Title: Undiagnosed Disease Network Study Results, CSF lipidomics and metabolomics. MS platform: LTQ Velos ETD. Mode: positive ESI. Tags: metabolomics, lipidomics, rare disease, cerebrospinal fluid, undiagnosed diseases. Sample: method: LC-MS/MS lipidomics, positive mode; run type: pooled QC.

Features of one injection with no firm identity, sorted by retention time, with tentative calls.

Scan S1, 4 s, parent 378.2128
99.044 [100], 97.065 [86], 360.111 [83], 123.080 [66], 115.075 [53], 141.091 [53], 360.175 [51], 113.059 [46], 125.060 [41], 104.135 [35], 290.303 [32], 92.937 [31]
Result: Ion formula probably C17H32NO8+. The call may need more than this one scan. (p = 0.68).
Peaks:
  97.065 C6H9O+
  99.044 C5H7O2+
  113.059 C6H9O2+
  115.075 C6H11O2+
  123.080 C8H11O+
  125.060 C7H9O2+
  141.091 C8H13O2+

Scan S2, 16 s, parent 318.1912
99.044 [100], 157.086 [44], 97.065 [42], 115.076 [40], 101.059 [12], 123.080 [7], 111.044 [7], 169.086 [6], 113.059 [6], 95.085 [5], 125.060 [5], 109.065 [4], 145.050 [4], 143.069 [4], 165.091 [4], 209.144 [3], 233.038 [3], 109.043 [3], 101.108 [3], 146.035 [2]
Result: Ion C15H28NO6+, likely [M+NH4]+ of C15H24O6; structure open. (p = 0.87).
Peaks:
  95.085 C7H11+
  97.065 C6H9O+
  99.044 C5H7O2+
  101.059 C5H9O2+
  109.065 C7H9O+
  111.044 C6H7O2+
  113.059 C6H9O2+
  115.076 C6H11O2+
  123.080 C8H11O+
  125.060 C7H9O2+
  145.050 C6H9O4+
  157.086 C8H13O3+
  169.086 C9H13O3+
Candidates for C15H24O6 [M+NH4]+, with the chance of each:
  CC=COC1C(C2COC(C)(C)O2)OC2OC(C)(C)OC21, p=0.11
  something else, p=0.89

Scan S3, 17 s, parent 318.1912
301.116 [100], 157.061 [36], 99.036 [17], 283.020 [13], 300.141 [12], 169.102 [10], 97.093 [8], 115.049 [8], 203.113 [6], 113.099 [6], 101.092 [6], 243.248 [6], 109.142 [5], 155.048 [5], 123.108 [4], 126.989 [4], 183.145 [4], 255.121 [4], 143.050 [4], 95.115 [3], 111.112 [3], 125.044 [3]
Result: Ion formula C15H28NO6+; adduct and structure open. This scan alone may not settle the call. Much of the strong signal is not assigned to this ion.

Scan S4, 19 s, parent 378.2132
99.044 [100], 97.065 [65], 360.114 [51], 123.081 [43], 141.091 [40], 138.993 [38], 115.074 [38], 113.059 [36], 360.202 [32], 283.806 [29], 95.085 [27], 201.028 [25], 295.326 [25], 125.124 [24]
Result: Small ions: 141.091 C8H13O2+, 123.081 C8H11O+, 113.059 C6H9O2+, 99.044 C5H7O2+, 97.065 C6H9O+.

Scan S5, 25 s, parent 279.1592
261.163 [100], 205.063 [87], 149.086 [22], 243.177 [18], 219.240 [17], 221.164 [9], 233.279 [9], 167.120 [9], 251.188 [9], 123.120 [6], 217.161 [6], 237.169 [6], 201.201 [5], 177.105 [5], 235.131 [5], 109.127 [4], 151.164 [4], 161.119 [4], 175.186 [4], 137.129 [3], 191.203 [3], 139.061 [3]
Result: Ion formula C16H23O4+; adduct and structure open. This scan alone may not settle the call. Much of the strong signal is not assigned to this ion.

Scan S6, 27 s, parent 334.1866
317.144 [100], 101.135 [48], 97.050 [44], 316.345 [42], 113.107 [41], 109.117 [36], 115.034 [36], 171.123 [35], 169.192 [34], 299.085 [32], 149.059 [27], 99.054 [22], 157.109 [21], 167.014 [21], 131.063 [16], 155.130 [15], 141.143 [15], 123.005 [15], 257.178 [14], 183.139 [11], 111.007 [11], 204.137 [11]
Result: Small ions: 157.109 C6H13N4O+, 113.107 C6H13N2+, 111.007 C5H3O3+.

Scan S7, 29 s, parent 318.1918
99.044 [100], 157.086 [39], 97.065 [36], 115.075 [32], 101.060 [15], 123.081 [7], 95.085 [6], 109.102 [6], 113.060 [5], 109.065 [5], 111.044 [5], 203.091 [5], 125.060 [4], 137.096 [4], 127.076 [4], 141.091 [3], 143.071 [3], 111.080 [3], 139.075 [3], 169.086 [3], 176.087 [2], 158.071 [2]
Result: Ion C15H28NO6+, likely [M+NH4]+ of C15H24O6; structure open. (p = 0.88).
Peaks:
  95.085 C7H11+
  97.065 C6H9O+
  99.044 C5H7O2+
  101.060 C5H9O2+
  109.065 C7H9O+
  109.102 C8H13+
  111.044 C6H7O2+
  113.060 C6H9O2+
  115.075 C6H11O2+
  123.081 C8H11O+
  125.060 C7H9O2+
  157.086 C8H13O3+
  203.091 C9H15O5+
Candidates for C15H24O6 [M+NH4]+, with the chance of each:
  CC=COC1C(C2COC(C)(C)O2)OC2OC(C)(C)OC21, p=0.11
  something else, p=0.89

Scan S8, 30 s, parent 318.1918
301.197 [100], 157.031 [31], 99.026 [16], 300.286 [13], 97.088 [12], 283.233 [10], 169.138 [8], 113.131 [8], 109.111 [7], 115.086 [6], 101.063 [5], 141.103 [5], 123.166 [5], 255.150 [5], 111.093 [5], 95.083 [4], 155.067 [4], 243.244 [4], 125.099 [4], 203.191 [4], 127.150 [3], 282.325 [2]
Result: Ion formula C15H28NO6+; adduct and structure open. This scan alone may not settle the call. Much of the strong signal is not assigned to this ion.

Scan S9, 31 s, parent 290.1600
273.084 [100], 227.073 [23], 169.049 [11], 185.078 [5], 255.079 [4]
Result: Ion formula C13H24NO6+; adduct and structure open. This scan alone may not settle the call. Much of the strong signal is not assigned to this ion.

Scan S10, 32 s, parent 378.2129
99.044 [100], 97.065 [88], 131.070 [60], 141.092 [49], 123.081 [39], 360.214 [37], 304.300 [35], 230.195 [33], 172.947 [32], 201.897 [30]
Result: Ion formula probably C17H32NO8+. This scan alone may not settle the call. (p = 0.70).
Peaks:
  97.065 C6H9O+
  99.044 C5H7O2+
  123.081 C8H11O+
  131.070 C6H11O3+
  141.092 C8H13O2+

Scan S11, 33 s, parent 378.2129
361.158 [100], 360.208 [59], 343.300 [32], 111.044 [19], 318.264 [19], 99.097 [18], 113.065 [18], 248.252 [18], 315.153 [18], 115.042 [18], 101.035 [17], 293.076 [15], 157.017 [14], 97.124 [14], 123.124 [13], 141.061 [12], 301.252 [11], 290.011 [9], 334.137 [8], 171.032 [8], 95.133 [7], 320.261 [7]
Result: Ion formula probably C17H32NO8+. This scan alone may not settle the call.

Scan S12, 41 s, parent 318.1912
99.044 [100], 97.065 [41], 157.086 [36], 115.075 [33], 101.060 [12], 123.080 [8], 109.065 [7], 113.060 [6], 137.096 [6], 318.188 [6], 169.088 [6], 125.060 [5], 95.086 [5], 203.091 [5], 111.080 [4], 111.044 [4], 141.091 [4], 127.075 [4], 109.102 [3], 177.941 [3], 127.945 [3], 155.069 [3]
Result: Ion C15H28NO6+, likely [M+NH4]+ of C15H24O6; structure open. (p = 0.88).
Peaks:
  95.086 C7H11+
  97.065 C6H9O+
  99.044 C5H7O2+
  101.060 C5H9O2+
  109.065 C7H9O+
  111.044 C6H7O2+
  111.080 C7H11O+
  113.060 C6H9O2+
  115.075 C6H11O2+
  123.080 C8H11O+
  125.060 C7H9O2+
  137.096 C9H13O+
  141.091 C8H13O2+
  157.086 C8H13O3+
  203.091 C9H15O5+
Candidates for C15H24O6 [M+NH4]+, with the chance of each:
  CC=COC1C(C2COC(C)(C)O2)OC2OC(C)(C)OC21, p=0.11
  something else, p=0.89

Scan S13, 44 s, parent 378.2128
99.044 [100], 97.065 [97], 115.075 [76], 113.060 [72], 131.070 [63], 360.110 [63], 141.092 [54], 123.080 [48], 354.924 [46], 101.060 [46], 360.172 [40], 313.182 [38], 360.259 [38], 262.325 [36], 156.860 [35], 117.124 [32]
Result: Ion formula probably C17H32NO8+. This scan alone may not settle the call. (p = 0.71).
Peaks:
  97.065 C6H9O+
  99.044 C5H7O2+
  101.060 C5H9O2+
  113.060 C6H9O2+
  115.075 C6H11O2+
  123.080 C8H11O+
  131.070 C6H11O3+
  141.092 C8H13O2+

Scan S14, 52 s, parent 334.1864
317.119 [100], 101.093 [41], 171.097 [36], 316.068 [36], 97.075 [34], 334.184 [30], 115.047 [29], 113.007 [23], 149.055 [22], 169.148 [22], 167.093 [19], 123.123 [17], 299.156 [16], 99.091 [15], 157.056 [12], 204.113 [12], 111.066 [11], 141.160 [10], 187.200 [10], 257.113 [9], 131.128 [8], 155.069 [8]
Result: Small ions: 167.093 C7H11N4O+, 111.066 C4H7N4+, 99.091 C5H11N2+.

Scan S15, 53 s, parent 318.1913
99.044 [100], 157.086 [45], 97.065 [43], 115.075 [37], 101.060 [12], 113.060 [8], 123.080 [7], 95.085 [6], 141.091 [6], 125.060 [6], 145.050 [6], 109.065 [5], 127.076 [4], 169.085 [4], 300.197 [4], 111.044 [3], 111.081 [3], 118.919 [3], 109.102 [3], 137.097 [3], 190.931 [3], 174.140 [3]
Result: Ion C15H28NO6+, likely [M+NH4]+ of C15H24O6; structure open. (p = 0.88).
Peaks:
  95.085 C7H11+
  97.065 C6H9O+
  99.044 C5H7O2+
  101.060 C5H9O2+
  109.065 C7H9O+
  113.060 C6H9O2+
  115.075 C6H11O2+
  123.080 C8H11O+
  125.060 C7H9O2+
  127.076 C7H11O2+
  141.091 C8H13O2+
  145.050 C6H9O4+
  157.086 C8H13O3+
Candidates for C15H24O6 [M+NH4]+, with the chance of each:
  CC=COC1C(C2COC(C)(C)O2)OC2OC(C)(C)OC21, p=0.11
  something else, p=0.89

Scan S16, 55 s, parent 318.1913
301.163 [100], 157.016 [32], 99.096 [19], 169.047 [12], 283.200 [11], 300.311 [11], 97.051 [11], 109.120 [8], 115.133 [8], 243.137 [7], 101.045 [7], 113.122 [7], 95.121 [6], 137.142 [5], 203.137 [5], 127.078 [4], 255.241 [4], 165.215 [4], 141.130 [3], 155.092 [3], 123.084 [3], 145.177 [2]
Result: Ion formula probably C15H28NO6+.

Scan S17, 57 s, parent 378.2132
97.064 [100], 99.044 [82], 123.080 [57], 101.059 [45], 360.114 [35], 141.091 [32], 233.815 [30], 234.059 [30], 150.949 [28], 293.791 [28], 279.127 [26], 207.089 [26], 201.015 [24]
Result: Small ions: 141.091 C8H13O2+, 123.080 C8H11O+, 101.059 C5H9O2+, 99.044 C5H7O2+, 97.064 C6H9O+. Formula candidates: C17H32NO8+ 0.34.

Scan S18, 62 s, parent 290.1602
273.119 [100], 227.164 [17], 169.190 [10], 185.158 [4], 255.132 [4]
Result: Ion formula C13H24NO6+; adduct and structure open. This scan alone may not settle the call.

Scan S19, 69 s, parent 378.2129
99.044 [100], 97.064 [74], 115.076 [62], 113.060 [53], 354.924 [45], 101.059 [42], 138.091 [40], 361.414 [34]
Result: Ion formula probably C17H32NO8+. This scan alone may not settle the call. (p = 0.70).
Peaks:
  97.064 C6H9O+
  99.044 C5H7O2+
  101.059 C5H9O2+
  113.060 C6H9O2+
  115.076 C6H11O2+
  138.091 C8H12NO+

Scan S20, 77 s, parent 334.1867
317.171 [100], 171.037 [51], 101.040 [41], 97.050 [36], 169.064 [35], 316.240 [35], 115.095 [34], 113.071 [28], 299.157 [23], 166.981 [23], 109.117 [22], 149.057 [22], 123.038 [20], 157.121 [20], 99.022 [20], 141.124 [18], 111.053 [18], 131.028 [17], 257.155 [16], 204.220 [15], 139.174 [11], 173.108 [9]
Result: Small ions: 173.108 C11H13N2+, 113.071 C5H9N2O+.

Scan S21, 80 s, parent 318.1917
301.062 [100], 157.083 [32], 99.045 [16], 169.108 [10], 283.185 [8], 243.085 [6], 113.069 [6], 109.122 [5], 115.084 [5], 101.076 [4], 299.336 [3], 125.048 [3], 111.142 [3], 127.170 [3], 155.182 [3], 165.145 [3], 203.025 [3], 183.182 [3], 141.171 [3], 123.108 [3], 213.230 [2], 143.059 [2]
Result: Ion formula C15H28NO6+; adduct and structure open. This scan alone may not settle the call. Much of the strong signal is not assigned to this ion.

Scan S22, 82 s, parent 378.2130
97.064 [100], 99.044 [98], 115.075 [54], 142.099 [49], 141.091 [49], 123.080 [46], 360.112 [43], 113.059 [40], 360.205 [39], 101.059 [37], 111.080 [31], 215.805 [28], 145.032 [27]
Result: Ion formula probably C17H32NO8+. This scan alone may not settle the call. (p = 0.70).
Peaks:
  97.064 C6H9O+
  99.044 C5H7O2+
  101.059 C5H9O2+
  111.080 C7H11O+
  113.059 C6H9O2+
  115.075 C6H11O2+
  123.080 C8H11O+
  141.091 C8H13O2+
